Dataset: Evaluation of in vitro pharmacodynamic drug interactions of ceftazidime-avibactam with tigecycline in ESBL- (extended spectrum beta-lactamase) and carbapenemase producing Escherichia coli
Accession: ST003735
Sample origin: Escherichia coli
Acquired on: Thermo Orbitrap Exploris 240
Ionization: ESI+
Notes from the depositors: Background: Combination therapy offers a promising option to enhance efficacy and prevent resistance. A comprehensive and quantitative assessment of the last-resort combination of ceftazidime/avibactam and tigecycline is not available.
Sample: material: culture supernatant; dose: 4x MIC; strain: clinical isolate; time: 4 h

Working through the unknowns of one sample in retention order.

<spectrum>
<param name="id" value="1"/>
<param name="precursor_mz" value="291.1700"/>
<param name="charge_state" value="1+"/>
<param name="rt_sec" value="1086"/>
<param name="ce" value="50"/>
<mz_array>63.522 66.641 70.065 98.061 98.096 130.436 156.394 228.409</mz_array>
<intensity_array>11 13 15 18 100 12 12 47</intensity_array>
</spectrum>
Tentatively ethyl piperidinoacetylaminobenzoate, CCOC(=O)c1ccc(NC(=O)CN2CCCCC2)cc1 or a related isomer (C16H22N2O3, [M+H]+). Class: Benzene and substituted derivatives. Estimated probability 0.52.
Possible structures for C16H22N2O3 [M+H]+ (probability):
- ethyl piperidinoacetylaminobenzoate, CCOC(=O)c1ccc(NC(=O)CN2CCCCC2)cc1 (0.42)
- CN1CCCCC1C(=O)NC(Cc1ccccc1)C(=O)O (0.05)
- other (0.53)
Peak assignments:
- 70.065: C4H8N+
- 98.061: C5H8NO+
- 98.096: C6H12N+

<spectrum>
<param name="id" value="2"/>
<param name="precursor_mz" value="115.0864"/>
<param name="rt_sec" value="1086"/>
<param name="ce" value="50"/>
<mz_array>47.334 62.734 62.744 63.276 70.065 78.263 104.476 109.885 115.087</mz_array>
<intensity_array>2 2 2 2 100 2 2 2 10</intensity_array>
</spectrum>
The ion is C5H11N2O+. Class: Carboxylic acids and derivatives. This scan alone may not settle the call. Estimated probability 0.98.
Possible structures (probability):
- Ornithine, NCCCC(N)C(=O)O as [M+H-H2O]+ (0.30)
- prolinamide, NC(=O)C1CCCN1 as [M+H]+ (0.06)
- 3-aminopiperidin-2-one, NC1CCCNC1=O as [M+H]+ (0.04)
- other (0.60)
Peak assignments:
- 70.065: C4H8N+ (loss of CH3NO)
- 115.087: C5H11N2O+ precursor

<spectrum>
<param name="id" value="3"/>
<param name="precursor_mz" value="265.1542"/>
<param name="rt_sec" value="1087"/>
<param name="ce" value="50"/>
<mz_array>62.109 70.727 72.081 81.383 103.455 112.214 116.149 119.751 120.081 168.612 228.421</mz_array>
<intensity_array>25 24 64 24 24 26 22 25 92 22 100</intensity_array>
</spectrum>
Ion formula probably C14H21N2O3+. Much of the strong signal is not assigned to this ion.

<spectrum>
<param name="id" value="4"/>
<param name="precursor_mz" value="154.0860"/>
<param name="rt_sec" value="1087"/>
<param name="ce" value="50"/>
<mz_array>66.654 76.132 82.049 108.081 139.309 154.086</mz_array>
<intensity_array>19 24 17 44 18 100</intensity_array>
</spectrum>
The ion is C8H12NO2+. This scan alone may not settle the call.

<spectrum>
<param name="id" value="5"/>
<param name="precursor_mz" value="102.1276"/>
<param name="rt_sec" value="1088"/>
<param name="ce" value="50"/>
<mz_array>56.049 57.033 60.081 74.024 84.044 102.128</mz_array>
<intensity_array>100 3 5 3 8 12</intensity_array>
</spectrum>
The ion is C6H16N+. The spectrum may be mixed.

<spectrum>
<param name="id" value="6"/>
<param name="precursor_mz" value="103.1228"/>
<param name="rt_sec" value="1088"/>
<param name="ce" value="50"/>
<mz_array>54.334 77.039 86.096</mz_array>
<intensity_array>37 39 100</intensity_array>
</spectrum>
Likely Cadaverine, NCCCCCN (C5H14N2, [M+H]+). Class: Organonitrogen compounds. Estimated probability 0.85.
Possible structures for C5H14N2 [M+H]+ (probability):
- Cadaverine, NCCCCCN (0.85)
- other (0.15)
Peak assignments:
- 86.096: C5H12N+ (loss of NH3)

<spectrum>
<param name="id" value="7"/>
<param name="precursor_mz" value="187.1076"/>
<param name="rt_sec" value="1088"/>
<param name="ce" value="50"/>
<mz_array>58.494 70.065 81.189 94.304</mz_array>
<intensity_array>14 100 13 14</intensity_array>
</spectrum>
Ion C8H15N2O3+, likely [M+H]+ of C8H14N2O3; structure open. Class: Carboxylic acids and derivatives. This scan alone may not settle the call. Estimated probability 0.78.
Possible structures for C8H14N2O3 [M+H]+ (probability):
- Alanyl-proline, CC(N)C(=O)N1CCCC1C(=O)O (0.31)
- Methyl prolylglycinate, COC(=O)CNC(=O)C1CCCN1 (0.04)
- other (0.65)
Peak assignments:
- 70.065: C4H8N+

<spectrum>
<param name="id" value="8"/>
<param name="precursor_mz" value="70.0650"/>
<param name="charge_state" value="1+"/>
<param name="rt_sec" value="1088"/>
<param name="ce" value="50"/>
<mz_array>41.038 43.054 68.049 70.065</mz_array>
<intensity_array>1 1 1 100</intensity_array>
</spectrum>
The ion is C4H8N+. Estimated probability 0.99.
Peak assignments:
- 41.038: C3H5+ (loss of CH3N)
- 43.054: C3H7+ (loss of HCN)
- 70.065: C4H8N+ precursor

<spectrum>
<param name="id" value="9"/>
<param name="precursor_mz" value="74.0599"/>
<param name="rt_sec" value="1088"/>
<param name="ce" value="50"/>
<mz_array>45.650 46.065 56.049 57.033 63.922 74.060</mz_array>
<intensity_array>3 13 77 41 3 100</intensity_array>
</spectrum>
Ion C3H8NO+, likely [M+H]+ of C3H7NO; structure open. Estimated probability 0.89.
Possible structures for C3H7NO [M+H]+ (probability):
- Aminoacetone, CC(=O)CN (0.39)
- Propanamide, CCC(N)=O (0.09)
- 2-aminoprop-2-en-1-ol, C=C(N)CO (0.03)
- other (0.49)
Peak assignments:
- 46.065: C2H8N+ (loss of CO)
- 56.049: C3H6N+ (loss of H2O)
- 57.033: C3H5O+ (loss of NH3)
- 74.060: C3H8NO+ precursor

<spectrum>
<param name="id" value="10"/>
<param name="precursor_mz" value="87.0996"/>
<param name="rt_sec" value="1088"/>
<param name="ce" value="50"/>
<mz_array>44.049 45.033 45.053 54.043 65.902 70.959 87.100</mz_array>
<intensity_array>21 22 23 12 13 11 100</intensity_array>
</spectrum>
The ion is C5H12N+. The selected precursor is its M+1 isotope peak.

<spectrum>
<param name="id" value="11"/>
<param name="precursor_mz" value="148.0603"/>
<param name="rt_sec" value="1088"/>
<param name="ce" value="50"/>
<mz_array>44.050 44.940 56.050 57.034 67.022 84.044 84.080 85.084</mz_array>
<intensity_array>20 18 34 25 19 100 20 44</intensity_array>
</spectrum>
Likely glutamic acid, NC(CCC(=O)O)C(=O)O (C5H9NO4, [M+H]+). Class: Carboxylic acids and derivatives. Estimated probability 0.85. The spectrum may be mixed.
Possible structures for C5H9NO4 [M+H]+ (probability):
- glutamic acid, NC(CCC(=O)O)C(=O)O (0.85)
- other (0.15)
Peak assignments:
- 44.050: C2H6N+
- 56.050: C3H6N+ (loss of C2H4O4)
- 57.034: C3H5O+ (loss of C2H5NO3)
- 84.044: C4H6NO+ (loss of CH2O2 + H2O)

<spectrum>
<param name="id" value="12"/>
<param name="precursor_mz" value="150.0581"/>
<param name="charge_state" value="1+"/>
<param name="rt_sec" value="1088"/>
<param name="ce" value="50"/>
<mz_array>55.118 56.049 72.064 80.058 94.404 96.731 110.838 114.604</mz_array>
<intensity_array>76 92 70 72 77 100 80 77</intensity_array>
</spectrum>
Ion C5H12NO2S+, likely [M+H]+ of C5H11NO2S; structure open. Much of the strong signal is not assigned to this ion.

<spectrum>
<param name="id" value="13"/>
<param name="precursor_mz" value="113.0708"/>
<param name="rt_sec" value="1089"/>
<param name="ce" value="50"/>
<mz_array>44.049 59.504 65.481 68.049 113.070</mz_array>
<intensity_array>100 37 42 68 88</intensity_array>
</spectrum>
Ion C5H9N2O+, likely [M+H]+ of C5H8N2O; structure open. Estimated probability 0.77.
Possible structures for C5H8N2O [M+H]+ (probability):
- 2,4-dimethyl-1,2-dihydroimidazol-5-one, CC1=NC(C)NC1=O (0.21)
- 3-imino-1-methylpyrrolidin-2-one, CN1CCC(=N)C1=O (0.03)
- other (0.76)
Peak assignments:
- 44.049: C2H6N+ (loss of C3H3NO)
- 68.049: C4H6N+ (loss of CH3NO)
- 113.070: C5H9N2O+ precursor

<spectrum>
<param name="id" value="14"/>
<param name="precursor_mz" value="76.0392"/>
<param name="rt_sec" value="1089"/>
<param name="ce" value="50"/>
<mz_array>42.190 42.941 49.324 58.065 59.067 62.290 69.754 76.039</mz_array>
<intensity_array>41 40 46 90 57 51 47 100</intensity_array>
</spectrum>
Ion formula probably C2H6NO2+. Much of the strong signal is not assigned to this ion.

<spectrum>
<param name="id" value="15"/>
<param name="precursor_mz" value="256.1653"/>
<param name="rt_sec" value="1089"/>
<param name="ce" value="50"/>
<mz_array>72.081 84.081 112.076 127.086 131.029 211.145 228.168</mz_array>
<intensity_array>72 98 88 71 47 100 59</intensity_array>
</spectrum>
The ion is C12H22N3O3+. Class: Carboxylic acids and derivatives. Estimated probability 0.99.
Peak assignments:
- 72.081: C4H10N+
- 84.081: C5H10N+
- 112.076: C6H10NO+
- 127.086: C6H11N2O+

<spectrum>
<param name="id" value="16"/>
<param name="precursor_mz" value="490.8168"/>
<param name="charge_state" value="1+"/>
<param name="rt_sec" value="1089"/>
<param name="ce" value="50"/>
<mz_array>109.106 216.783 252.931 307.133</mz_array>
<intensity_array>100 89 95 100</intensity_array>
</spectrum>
Reads as inorganic or metal-containing ion. This scan alone may not settle the call. Estimated probability 0.78.

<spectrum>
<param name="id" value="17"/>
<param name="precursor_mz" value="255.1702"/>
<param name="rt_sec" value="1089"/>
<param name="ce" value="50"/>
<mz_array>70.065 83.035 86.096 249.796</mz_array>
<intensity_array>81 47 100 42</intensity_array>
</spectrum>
Ion formula probably C13H23N2O3+. Estimated probability 0.61.
Peak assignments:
- 70.065: C4H8N+
- 86.096: C5H12N+

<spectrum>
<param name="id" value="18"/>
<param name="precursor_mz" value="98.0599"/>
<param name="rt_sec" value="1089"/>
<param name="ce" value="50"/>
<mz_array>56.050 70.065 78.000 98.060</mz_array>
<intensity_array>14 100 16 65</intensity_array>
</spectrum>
Ion C5H8NO+, likely [M+H]+ of C5H7NO; structure open. Estimated probability 0.77.
Peak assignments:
- 56.050: C3H6N+ (loss of C2H2O)
- 70.065: C4H8N+ (loss of CO)
- 98.060: C5H8NO+ precursor

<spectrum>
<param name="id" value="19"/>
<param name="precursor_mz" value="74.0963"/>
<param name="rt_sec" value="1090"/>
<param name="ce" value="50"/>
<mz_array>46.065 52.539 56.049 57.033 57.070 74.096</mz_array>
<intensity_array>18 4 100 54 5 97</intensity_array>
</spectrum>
Ion C4H12N+, likely [M+H]+ of C4H11N; structure open. The spectrum may be mixed.
